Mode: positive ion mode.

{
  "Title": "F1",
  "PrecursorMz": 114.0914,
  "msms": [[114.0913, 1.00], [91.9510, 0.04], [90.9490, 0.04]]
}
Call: Best ion formula, uncertain: C6H12NO+. Elutes at 82 s.

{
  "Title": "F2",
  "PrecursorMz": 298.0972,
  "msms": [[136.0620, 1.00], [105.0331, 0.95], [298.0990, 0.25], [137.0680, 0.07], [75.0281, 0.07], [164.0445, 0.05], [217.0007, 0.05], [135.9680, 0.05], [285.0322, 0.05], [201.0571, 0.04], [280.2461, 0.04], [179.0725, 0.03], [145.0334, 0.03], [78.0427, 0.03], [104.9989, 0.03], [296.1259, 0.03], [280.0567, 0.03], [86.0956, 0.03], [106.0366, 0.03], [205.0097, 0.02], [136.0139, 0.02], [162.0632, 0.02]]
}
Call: Likely 5'-methylthioadenosine, CSCC1OC(n2cnc3c(N)ncnc32)C(O)C1O (C11H15N5O3S, [M+H]+). Confidence 0.76. Elutes at 83 s.
Assigned peaks: 105.0331 C7H5O+; 136.0620 C5H6N5+ protonated adenine; 298.0990 C11H16N5O3S+ precursor
Chance of each structure for C11H15N5O3S [M+H]+: 5'-methylthioadenosine, CSCC1OC(n2cnc3c(N)ncnc32)C(O)C1O, p=0.76; something else, p=0.24

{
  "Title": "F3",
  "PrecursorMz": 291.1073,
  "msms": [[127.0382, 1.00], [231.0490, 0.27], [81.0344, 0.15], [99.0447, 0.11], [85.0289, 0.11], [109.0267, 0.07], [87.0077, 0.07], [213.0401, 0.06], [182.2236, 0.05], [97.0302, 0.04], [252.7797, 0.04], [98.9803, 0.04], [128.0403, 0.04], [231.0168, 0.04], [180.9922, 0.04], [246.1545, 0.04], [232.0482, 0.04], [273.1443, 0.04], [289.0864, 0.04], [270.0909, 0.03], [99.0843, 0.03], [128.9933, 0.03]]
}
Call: Best ion formula, uncertain: C12H19O8+. This scan alone may not settle the call. Confidence 0.82. Elutes at 85 s.
Assigned peaks: 81.0344 C5H5O+; 85.0289 C4H5O2+; 87.0077 C3H3O3+; 99.0447 C5H7O2+; 127.0382 C6H7O3+; 213.0401 C9H9O6+ (C3H10O2 lost)

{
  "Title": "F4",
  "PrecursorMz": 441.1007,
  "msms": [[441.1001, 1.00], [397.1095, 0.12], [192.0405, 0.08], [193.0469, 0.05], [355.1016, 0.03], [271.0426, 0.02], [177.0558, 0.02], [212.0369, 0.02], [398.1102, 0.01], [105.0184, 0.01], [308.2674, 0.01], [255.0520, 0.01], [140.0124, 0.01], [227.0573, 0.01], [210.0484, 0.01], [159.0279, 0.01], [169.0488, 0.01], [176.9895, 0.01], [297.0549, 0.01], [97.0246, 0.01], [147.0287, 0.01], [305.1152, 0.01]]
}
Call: Likely formula C17H22O12 ([M+Na]+, ion C17H22NaO12+). Confidence 0.71. Elutes at 86 s.
Assigned peaks: 105.0184 C3H5O4+; 147.0287 C5H7O5+; 169.0488 C8H9O4+; 193.0469 C8H10NaO4+; 271.0426 C9H12NaO8+; 397.1095 C16H22NaO10+ (CO2 lost); 441.1001 C17H22NaO12+ precursor

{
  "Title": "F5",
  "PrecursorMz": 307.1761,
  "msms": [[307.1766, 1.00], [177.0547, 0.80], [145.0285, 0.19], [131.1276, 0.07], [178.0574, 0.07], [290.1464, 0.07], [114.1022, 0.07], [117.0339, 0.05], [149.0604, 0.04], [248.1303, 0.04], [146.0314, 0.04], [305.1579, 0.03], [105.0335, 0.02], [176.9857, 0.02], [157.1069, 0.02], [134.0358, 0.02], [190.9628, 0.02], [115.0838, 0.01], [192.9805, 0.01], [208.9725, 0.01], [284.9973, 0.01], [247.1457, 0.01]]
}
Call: Likely Feruloyl agmatine, COc1cc(C=CC(=O)NCCCCNC(=N)N)ccc1O (C15H22N4O3, [M+H]+). Likely class: Cinnamic acids and derivatives. Confidence 0.76. Elutes at 93 s.
Assigned peaks: 114.1022 C5H12N3+ (piece *CCCCNC(=N)N); 117.0339 C8H5O+; 145.0285 C9H5O2+; 149.0604 C9H9O2+ (piece *C=Cc1ccc(O)c(OC)c1); 177.0547 C10H9O3+ feruloyl acylium; 307.1766 C15H23N4O3+ precursor
Chance of each structure for C15H22N4O3 [M+H]+: Feruloyl agmatine, COc1cc(C=CC(=O)NCCCCNC(=N)N)ccc1O, p=0.76; something else, p=0.24

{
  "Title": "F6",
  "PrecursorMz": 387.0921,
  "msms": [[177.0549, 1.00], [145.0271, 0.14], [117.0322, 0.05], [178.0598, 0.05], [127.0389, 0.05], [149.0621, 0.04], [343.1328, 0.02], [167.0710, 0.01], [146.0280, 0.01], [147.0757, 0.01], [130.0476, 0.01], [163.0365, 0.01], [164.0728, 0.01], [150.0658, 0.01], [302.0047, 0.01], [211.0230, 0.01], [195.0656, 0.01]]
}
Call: Likely formula C16H18O11 ([M+H]+, ion C16H19O11+). This scan alone may not settle the call. Confidence 0.92. Elutes at 94 s.
Assigned peaks: 127.0389 C6H7O3+; 177.0549 C10H9O3+
Chance of each structure for C16H18O11 [M+H]+: O-Feruloylgalactaric acid, COc1cc(C=CC(=O)OC(C(=O)O)C(O)C(O)C(O)C(=O)O)ccc1O, p=0.26; something else, p=0.74

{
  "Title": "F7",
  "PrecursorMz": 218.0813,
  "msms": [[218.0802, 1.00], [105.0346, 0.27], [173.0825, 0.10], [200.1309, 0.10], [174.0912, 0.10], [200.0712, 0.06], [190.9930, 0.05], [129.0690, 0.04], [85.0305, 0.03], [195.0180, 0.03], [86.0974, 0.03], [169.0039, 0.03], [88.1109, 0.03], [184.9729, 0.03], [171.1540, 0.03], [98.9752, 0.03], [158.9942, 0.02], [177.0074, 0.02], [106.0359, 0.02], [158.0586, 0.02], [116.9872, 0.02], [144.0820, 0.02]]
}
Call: The ion is C12H12NO3+. This scan alone may not settle the call. Elutes at 94 s.

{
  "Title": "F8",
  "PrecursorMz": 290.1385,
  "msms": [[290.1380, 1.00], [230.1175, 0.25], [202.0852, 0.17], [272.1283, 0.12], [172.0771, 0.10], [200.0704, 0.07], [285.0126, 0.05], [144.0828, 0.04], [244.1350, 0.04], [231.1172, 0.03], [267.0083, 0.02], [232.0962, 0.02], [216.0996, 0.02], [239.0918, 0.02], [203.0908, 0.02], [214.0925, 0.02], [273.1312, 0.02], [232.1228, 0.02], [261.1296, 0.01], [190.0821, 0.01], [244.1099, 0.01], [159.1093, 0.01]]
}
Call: The ion is C16H20NO4+. This scan alone may not settle the call. Confidence 0.97. Elutes at 97 s.
Assigned peaks: 200.0704 C12H10NO2+ (C4H10O2 lost); 230.1175 C14H16NO2+ (C2H4O2 lost); 232.0962 C13H14NO3+ (C3H6O lost); 272.1283 C16H18NO3+ (H2O lost); 290.1380 C16H20NO4+ precursor

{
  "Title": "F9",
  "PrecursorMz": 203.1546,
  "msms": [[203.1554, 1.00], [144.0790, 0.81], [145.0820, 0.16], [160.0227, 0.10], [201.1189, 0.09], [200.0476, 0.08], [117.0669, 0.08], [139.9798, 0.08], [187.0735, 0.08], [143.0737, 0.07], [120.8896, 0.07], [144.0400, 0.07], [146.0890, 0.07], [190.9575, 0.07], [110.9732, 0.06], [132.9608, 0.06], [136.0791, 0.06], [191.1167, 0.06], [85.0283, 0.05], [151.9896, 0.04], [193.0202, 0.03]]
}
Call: Best ion formula, uncertain: C13H19N2+. Elutes at 98 s.

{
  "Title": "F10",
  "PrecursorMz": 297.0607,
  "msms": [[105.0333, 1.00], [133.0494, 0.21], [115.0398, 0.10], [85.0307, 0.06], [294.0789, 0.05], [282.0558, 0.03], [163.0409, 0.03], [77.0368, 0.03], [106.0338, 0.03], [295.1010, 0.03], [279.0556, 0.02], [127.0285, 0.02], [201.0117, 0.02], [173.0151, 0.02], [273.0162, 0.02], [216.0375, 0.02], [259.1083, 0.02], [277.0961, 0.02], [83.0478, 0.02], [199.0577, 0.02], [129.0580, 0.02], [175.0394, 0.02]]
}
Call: Best ion formula, uncertain: C13H13O8+. Confidence 0.65. Elutes at 98 s.
Assigned peaks: 105.0333 C7H5O+; 115.0398 C5H7O3+; 133.0494 C5H9O4+

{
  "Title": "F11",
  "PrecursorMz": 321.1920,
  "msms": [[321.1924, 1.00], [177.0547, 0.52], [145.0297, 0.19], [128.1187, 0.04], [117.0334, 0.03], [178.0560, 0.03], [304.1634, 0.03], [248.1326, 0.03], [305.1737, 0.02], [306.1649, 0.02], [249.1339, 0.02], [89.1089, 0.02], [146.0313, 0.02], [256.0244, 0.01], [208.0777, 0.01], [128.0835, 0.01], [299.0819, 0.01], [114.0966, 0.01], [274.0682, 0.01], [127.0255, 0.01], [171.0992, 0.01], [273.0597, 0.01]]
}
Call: Likely formula C16H24N4O3 ([M+H]+, ion C16H25N4O3+). Likely class: Cinnamic acids and derivatives. This scan alone may not settle the call. Confidence 0.81. Elutes at 99 s.
Assigned peaks: 117.0334 C8H5O+; 128.1187 C6H14N3+; 177.0547 C10H9O3+; 321.1924 C16H25N4O3+ precursor
Chance of each structure for C16H24N4O3 [M+H]+: COc1cc(C=CC(=O)NCCCCCNC(=N)N)ccc1O (in silico), p=0.16; CNCCCCN=C(N)NC(=O)C=Cc1ccc(O)c(OC)c1, p=0.03; something else, p=0.81

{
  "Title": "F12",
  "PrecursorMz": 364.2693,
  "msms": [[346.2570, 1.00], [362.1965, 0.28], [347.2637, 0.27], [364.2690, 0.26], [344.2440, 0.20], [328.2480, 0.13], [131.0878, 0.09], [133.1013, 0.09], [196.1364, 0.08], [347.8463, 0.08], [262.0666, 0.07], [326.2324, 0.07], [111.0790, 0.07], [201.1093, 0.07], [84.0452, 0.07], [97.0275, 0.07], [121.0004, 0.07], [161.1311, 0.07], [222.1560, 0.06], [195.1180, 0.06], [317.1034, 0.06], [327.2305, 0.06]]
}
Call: The ion is C18H38NO6+. This scan alone may not settle the call. Elutes at 100 s.

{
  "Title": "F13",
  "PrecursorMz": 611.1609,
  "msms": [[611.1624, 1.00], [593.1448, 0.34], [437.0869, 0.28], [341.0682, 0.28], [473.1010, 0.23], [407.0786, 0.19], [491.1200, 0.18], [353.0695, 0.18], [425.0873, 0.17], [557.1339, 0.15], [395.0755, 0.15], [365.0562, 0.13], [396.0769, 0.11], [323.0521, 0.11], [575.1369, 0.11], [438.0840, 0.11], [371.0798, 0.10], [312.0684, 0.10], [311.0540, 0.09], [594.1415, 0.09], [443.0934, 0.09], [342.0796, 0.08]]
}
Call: The ion is C27H31O16+. Elutes at 104 s.

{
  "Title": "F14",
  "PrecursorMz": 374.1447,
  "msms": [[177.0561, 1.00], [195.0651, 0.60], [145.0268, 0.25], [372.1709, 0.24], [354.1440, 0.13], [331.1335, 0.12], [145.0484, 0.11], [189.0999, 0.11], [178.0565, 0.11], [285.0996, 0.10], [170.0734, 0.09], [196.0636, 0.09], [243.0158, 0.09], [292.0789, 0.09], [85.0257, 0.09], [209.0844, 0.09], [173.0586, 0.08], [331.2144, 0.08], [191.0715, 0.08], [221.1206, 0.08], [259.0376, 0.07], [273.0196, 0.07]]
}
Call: The ion is C16H24NO9+. Elutes at 104 s.

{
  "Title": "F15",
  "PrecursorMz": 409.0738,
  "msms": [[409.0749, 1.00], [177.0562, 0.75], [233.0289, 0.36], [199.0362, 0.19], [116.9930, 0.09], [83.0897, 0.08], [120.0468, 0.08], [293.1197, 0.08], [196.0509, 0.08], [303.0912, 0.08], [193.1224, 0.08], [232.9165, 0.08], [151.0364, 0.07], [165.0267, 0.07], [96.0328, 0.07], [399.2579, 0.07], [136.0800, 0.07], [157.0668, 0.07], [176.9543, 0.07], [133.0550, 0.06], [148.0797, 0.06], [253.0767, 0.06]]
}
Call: The ion is C16H18NaO11+. This scan alone may not settle the call. Elutes at 104 s.

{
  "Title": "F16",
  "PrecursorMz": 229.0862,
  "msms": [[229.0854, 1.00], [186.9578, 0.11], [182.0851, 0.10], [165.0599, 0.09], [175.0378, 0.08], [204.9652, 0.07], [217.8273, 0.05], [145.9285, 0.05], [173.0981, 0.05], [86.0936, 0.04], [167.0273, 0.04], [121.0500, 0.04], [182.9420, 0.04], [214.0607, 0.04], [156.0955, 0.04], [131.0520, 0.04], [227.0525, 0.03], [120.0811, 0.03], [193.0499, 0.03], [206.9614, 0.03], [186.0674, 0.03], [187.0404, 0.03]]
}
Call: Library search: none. No formula scored well. Mass differences fit C3H6 to 187.0404. Low-mass fragments fit 120.0811 C8H10N+. Often a marker: 120.0811 (phenylalanine immonium); isomers are possible. Elutes at 105 s.

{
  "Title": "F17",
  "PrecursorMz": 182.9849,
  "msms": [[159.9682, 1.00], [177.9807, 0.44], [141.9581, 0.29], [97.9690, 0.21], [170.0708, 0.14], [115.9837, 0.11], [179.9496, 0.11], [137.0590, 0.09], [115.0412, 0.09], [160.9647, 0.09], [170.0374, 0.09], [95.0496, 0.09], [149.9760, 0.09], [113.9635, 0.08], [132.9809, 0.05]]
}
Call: Likely inorganic or metal-containing ion. Confidence 0.80. Elutes at 105 s.

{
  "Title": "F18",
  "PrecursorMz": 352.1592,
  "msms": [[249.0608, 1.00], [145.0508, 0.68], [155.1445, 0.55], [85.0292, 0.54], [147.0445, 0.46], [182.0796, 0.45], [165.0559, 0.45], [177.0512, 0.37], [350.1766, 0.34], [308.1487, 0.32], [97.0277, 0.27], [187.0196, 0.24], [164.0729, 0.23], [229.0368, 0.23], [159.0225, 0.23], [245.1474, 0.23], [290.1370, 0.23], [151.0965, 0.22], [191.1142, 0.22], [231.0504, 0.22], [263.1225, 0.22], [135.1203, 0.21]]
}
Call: The ion is C14H26NO9+. This scan alone may not settle the call. Elutes at 111 s.

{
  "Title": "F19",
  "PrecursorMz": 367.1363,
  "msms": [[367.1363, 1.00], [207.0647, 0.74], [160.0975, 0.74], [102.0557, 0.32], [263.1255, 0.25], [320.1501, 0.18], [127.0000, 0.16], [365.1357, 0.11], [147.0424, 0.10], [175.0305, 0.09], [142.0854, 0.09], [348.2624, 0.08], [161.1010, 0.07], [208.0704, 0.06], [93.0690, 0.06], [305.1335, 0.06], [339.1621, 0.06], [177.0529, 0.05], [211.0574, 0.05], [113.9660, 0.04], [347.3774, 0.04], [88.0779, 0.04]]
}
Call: Best ion formula, uncertain: C16H24NaO8+. Elutes at 113 s.

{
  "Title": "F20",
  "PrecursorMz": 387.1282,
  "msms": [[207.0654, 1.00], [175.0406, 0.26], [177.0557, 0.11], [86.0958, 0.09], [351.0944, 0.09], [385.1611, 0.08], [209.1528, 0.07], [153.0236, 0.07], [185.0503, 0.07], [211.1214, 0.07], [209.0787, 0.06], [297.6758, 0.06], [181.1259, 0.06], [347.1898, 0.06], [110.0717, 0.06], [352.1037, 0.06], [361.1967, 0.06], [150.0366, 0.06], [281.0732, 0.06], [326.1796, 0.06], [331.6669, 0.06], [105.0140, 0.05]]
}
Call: Tentatively Sinapoylhexoside, COc1cc(C=CC(=O)OC2OC(CO)C(O)C(O)C2O)cc(OC)c1O or a related isomer (C17H22O10, [M+H]+). Confidence 0.58. Elutes at 116 s.
Assigned peaks: 177.0557 C10H9O3+; 207.0654 C11H11O4+

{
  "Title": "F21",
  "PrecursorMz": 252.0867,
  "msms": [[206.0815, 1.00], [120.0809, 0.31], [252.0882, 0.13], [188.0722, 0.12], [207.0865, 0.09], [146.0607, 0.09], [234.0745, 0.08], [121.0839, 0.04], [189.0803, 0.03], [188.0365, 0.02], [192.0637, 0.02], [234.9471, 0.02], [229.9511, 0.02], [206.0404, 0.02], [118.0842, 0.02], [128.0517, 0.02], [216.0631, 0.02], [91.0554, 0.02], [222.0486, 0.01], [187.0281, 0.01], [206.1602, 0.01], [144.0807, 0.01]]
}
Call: Likely formula C12H13NO5 ([M+H]+, ion C12H14NO5+). This scan alone may not settle the call. Confidence 0.88. Elutes at 119 s.
Assigned peaks: 120.0809 C8H10N+; 146.0607 C9H8NO+; 206.0815 C11H12NO3+ (CH2O2 lost); 252.0882 C12H14NO5+ precursor
Chance of each structure for C12H13NO5 [M+H]+: n-carboxyacetyl-d-phenylalanine, O=C(O)CC(=O)NC(Cc1ccccc1)C(=O)O, p=0.31; 2-[(2-methoxy-2-oxoacetyl)amino]-3-phenylpropanoic acid, COC(=O)C(=O)NC(Cc1ccccc1)C(=O)O (in silico), p=0.06; O=C(CO)C(=O)NC(Cc1ccccc1)C(=O)O (in silico), p=0.03; something else, p=0.60

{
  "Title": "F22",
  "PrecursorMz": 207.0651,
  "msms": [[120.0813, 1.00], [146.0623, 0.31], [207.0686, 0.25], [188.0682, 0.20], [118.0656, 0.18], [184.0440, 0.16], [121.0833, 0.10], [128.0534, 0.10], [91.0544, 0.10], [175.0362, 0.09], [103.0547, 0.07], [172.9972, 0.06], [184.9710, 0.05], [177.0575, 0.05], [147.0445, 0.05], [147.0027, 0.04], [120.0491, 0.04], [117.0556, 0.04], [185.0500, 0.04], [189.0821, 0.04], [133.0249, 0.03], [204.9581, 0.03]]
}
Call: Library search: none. No formula scored well. Low-mass fragments fit 103.0547 C8H7+, 91.0544 C7H7+. Elutes at 120 s.

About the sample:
Source: Citrus sinensis
Acquired on: maXis 4G
Preparation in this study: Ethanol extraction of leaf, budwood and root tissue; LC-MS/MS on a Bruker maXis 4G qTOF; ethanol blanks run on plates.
Sample: strain: Ruby Red scion; material: Budwood; genotype: rootstock 897 (Cleo x Flying Dragon Trifoliate); health: Sick; setting: orchard grove; disease rating: 4; extract: ethanol
Data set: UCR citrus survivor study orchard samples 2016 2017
